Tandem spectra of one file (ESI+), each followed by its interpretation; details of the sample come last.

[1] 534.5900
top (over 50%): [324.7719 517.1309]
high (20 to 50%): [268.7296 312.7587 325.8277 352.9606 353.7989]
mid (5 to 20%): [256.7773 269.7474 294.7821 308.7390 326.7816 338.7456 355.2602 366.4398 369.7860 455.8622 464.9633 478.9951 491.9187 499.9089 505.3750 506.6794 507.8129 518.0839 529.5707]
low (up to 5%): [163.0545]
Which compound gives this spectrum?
Likely inorganic or metal-containing ion. Estimated probability 0.65. Elutes at 67.5 min.

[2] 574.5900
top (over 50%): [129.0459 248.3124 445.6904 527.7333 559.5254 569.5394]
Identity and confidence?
Likely inorganic or metal-containing ion. Estimated probability 0.65. Elutes at 67.6 min.

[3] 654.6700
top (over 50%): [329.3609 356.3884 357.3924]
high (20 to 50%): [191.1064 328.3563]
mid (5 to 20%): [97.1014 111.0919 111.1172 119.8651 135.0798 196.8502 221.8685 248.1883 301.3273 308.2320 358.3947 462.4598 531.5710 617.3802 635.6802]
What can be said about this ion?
Fragments with one fitting formula: 111.1172 C8H15+, 111.0919 C6H11N2+, 97.1014 C7H13+. No confident formula. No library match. Elutes at 67.6 min.

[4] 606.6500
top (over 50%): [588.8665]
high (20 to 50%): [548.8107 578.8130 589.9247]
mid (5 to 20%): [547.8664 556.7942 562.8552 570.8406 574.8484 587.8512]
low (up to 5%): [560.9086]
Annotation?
Likely inorganic or metal-containing ion. Estimated probability 0.65. Elutes at 67.9 min.

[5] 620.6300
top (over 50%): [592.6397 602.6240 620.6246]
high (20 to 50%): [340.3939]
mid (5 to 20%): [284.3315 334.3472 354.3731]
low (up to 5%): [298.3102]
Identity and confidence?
Likely inorganic or metal-containing ion. This scan alone may not settle the call. Estimated probability 0.78. Elutes at 68.0 min.

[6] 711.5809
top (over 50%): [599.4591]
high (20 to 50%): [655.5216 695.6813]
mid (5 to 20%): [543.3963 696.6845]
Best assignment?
Neutral losses: C4H8 to 655.5216. Formula candidates: C48H75N2O2+ (63% of fragment height). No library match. Elutes at 68.0 min.

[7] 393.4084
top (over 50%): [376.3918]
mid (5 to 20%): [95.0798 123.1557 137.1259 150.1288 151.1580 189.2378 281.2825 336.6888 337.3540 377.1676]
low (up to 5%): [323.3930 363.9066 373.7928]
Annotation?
Composition C27H53O+; not identified further. This scan alone may not settle the call. Some main peaks are unassigned, so the spectrum may be mixed. Elutes at 68.2 min.

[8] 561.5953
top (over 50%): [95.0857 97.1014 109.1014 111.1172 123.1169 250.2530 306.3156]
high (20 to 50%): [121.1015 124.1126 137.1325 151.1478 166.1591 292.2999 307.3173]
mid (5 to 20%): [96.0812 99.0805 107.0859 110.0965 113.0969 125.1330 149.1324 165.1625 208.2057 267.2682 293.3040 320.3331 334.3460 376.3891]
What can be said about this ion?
Ion formula probably C39H77O+. This scan alone may not settle the call. Estimated probability 0.69. Elutes at 68.2 min.
Possible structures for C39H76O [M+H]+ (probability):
  nonatriacont-30-en-2-one, CCCCCCCCC=CCCCCCCCCCCCCCCCCCCCCCCCCCCCC(C)=O: 29%
  nonatriaconta-9,30-dien-20-ol, CCCCCCCCC=CCCCCCCCCCC(O)CCCCCCCCCC=CCCCCCCCC: 4%
  something else: 67%
Fragment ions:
  m/z 95.0857 C7H11+
  m/z 97.1014 C7H13+
  m/z 99.0805 C6H11O+
  m/z 107.0859 C8H11+
  m/z 109.1014 C8H13+
  m/z 111.1172 C8H15+
  m/z 113.0969 C7H13O+
  m/z 121.1015 C9H13+
  m/z 123.1169 C9H15+
  m/z 125.1330 C9H17+
  m/z 137.1325 C10H17+
  m/z 149.1324 C11H17+
  m/z 151.1478 C11H19+
  m/z 267.2682 C18H35O+

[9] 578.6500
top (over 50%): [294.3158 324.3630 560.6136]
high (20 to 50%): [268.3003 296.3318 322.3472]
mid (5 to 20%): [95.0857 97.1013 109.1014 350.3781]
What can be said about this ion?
Fragments with one fitting formula: 109.1014 C8H13+, 97.1013 C7H13+, 95.0857 C7H11+. No confident formula. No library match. Elutes at 68.2 min.

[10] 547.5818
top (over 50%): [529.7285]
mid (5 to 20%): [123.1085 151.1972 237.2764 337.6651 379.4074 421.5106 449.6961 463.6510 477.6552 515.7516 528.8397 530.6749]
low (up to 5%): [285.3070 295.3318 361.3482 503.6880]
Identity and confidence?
Composition C38H75O+; not identified further. This scan alone may not settle the call. Elutes at 68.3 min.

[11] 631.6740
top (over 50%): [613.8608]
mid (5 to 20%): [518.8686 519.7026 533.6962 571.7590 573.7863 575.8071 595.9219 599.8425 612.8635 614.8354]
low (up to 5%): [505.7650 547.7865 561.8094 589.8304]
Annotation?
Likely inorganic or metal-containing ion. Estimated probability 0.65. Elutes at 68.4 min.

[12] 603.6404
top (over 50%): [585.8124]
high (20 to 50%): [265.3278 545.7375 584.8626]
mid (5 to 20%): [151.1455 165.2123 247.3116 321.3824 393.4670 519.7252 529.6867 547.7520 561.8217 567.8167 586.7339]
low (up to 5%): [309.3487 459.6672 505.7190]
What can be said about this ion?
Likely inorganic or metal-containing ion. Estimated probability 0.65. Elutes at 68.6 min.

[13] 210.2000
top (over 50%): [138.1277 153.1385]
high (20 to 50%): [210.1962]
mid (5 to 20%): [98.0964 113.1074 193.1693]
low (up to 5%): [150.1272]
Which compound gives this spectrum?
No confident formula. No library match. Elutes at 68.6 min.

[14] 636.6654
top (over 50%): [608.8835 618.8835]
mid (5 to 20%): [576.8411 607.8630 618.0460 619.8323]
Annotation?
Composition C42H86NO2+; not identified further. This scan alone may not settle the call. Elutes at 68.6 min.

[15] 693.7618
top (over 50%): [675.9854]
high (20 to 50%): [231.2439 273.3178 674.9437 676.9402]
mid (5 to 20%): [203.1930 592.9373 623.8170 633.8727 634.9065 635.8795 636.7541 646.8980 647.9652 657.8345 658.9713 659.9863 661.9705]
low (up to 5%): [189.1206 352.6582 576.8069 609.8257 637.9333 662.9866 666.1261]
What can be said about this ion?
Likely inorganic or metal-containing ion. Estimated probability 0.65. Elutes at 68.6 min.

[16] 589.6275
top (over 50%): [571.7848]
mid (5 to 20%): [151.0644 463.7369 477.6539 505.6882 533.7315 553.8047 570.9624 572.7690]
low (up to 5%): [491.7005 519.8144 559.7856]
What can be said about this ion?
Likely inorganic or metal-containing ion. Estimated probability 0.65. Elutes at 68.7 min.

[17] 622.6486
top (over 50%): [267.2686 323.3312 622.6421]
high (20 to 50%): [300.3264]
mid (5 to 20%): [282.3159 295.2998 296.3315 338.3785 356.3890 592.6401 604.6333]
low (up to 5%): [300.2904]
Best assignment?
Formula candidates: C41H84NO2+ (95% of fragment height). If C41H84NO2+: main product ions: 592.6401 C40H82NO+, 356.3890 C23H50NO+, 338.3785 C23H48N+, 323.3312 C22H43O+, 300.3264 C19H42NO+, 300.2904 C18H38NO2+, 296.3315 C20H42N+, 295.2998 C20H39O+, 282.3159 C19H40N+, 267.2686 C18H35O+. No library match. Elutes at 68.7 min.

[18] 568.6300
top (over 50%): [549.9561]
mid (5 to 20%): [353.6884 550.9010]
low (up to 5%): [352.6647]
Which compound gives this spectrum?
Likely inorganic or metal-containing ion. Estimated probability 0.65. Elutes at 68.8 min.

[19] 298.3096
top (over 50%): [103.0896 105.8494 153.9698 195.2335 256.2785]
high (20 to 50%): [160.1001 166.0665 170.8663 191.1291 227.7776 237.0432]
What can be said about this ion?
Ion formula probably C19H40NO+. Some main peaks are unassigned, so the spectrum may be mixed. Elutes at 68.8 min.

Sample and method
Sample origin: Homo sapiens
Acquired on: LTQ Orbitrap Velos
Study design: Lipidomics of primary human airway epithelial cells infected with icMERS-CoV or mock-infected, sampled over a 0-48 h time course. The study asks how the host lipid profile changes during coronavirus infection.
Time: 12 h
Treatment: icMERS-CoV infection
Method: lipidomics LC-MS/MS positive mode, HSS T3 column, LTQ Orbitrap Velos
Material: primary human airway epithelial cells
Dataset: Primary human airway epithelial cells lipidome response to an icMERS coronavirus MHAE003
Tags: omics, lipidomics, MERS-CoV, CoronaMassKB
